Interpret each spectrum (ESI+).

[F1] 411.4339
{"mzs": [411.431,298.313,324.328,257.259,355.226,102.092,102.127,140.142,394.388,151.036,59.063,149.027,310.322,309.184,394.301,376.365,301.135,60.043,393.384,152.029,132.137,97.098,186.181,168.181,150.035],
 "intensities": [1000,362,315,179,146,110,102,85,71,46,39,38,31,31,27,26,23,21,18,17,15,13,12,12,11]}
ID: Low-mass fragments fit 102.127 C6H16N+, 102.092 C5H12NO+. Eluted at 3.5 min.

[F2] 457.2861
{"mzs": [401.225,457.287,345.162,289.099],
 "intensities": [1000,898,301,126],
 "assignment": ["C24H34O3P+ loss of C4H8","precursor","C20H26O3P+","C16H18O3P+"]}
ID: Likely formula C28H41O3P ([M+H]+, ion C28H42O3P+). Estimated probability 0.71. Eluted at 3.8 min.
Ranked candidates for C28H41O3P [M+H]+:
- CC(C)(C)c1cc(C(C)(C)C)c2op(O)oc3c(C(C)(C)C)cc(C(C)(C)C)cc3c2c1: 27%
- none of these: 73%

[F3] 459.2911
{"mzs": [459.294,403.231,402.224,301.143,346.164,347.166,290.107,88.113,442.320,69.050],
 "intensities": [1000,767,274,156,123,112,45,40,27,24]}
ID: Losses from the precursor: C4H8 to 403.231. Low-mass fragments fit 88.113 C5H14N+. Eluted at 3.8 min.

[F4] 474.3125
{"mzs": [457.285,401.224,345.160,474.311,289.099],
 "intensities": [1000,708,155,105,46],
 "assignment": ["C28H42O3P+ loss of NH3","C24H34O3P+ loss of C4H11N","C20H26O3P+","precursor","C16H18O3P+"]}
ID: Best ion formula, uncertain: C28H45NO3P+. Another ion of the same compound would help confirm this. Estimated probability 0.63. Eluted at 3.8 min.

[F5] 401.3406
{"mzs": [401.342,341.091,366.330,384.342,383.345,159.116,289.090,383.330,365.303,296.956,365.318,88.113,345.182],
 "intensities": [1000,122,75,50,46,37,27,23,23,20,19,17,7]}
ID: Best ion formula, uncertain: C27H45O2+. This scan alone may not settle the call. Eluted at 3.8 min.

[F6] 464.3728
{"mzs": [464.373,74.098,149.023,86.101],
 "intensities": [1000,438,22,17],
 "assignment": ["precursor","C4H12N+","C8H5O3+",""]}
ID: Best ion formula, uncertain: C28H50NO4+. This scan alone may not settle the call. Estimated probability 0.75. Eluted at 3.8 min.

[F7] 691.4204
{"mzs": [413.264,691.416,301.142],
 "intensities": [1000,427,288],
 "assignment": ["C24H38NaO4+","precursor","C16H22NaO4+"]}
ID: Best ion formula, uncertain: C40H60NaO8+. This scan alone may not settle the call. Estimated probability 0.89. Eluted at 3.8 min.

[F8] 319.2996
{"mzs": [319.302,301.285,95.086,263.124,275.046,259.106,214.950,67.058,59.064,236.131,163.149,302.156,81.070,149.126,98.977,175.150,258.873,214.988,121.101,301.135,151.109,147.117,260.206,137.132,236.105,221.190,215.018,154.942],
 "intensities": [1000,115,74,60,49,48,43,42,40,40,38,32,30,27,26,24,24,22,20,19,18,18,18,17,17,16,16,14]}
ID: Best ion formula, uncertain: C22H39O+. Eluted at 3.9 min.

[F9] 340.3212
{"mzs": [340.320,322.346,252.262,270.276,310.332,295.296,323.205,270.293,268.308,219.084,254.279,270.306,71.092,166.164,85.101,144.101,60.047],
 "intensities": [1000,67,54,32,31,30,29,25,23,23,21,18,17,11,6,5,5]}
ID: Best ion formula, uncertain: C21H42NO2+. This scan alone may not settle the call. Eluted at 3.9 min.

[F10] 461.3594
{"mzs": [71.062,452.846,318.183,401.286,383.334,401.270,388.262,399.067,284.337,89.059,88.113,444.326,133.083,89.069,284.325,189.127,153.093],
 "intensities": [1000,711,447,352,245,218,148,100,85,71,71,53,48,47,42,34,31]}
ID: Low-mass fragments fit 89.059 C4H9O2+, 88.113 C5H14N+. Eluted at 3.9 min.

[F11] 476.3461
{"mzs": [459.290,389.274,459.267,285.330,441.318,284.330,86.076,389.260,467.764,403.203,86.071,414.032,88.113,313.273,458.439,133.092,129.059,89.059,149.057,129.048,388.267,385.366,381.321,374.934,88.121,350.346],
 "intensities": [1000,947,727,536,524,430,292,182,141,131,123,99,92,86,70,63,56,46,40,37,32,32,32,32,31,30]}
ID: Low-mass fragments fit 88.113 C5H14N+, 86.071 C3H8N3+. Eluted at 3.9 min.

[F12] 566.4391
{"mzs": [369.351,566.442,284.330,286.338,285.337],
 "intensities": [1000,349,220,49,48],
 "assignment": ["C27H45+","precursor","C19H42N+","",""]}
ID: Best ion formula, uncertain: C33H60NO6+. Estimated probability 0.58. Eluted at 4.0 min.

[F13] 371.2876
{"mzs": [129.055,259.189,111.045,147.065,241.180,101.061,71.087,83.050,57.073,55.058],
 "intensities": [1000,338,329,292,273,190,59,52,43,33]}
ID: Low-mass fragments fit 111.045 C6H7O2+, 101.061 C5H9O2+, 83.050 C5H7O+. Eluted at 4.2 min.

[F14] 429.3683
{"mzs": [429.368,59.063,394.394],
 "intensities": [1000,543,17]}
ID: Composition C24H49N2O4+; not identified further. Another ion of the same compound would help confirm this. Eluted at 4.2 min.

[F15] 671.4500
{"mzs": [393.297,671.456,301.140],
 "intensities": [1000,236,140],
 "assignment": ["C22H42NaO4+","precursor","C16H22NaO4+"]}
ID: Best ion formula, uncertain: C38H64NaO8+. Estimated probability 0.69. Eluted at 4.2 min.

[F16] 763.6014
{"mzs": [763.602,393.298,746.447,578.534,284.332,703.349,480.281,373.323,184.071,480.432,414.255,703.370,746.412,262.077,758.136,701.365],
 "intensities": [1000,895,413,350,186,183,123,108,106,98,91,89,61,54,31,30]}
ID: Composition C44H84NaO8+; not identified further. Another ion of the same compound would help confirm this. Eluted at 4.2 min.

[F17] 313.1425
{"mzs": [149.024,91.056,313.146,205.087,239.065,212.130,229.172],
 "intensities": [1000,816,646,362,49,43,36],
 "assignment": ["C8H5O3+","","precursor","C12H13O3+","","",""]}
ID: [M+H]+ of C19H20O4; probably Benzyl butyl phthalate, CCCCOC(=O)c1ccccc1C(=O)OCc1ccccc1 or a near isomer. Likely class: Benzene and substituted derivatives. Estimated probability 0.72. Eluted at 4.3 min.
Ranked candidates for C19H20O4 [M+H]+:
- Benzyl butyl phthalate, CCCCOC(=O)c1ccccc1C(=O)OCc1ccccc1: 72%
- none of these: 28%

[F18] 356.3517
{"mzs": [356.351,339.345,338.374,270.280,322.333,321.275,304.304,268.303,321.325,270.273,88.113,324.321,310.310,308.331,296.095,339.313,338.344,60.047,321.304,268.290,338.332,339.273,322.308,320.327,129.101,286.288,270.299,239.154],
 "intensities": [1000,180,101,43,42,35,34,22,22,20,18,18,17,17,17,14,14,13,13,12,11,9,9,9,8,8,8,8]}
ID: Best ion formula, uncertain: C22H46NO2+. Eluted at 4.4 min.

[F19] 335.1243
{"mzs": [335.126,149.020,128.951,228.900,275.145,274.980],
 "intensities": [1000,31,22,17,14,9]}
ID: Composition C19H20NaO4+; not identified further. Another ion of the same compound would help confirm this. Eluted at 4.4 min.

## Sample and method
Organism or sample type: Mus musculus
Study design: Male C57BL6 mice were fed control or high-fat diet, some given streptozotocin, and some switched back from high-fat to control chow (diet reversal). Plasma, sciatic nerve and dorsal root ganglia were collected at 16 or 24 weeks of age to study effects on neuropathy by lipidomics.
Strain: C57BL/6
Material: dorsal root ganglia
Treatment: high-fat diet plus streptozotocin
Time: 16 weeks of age
Dataset: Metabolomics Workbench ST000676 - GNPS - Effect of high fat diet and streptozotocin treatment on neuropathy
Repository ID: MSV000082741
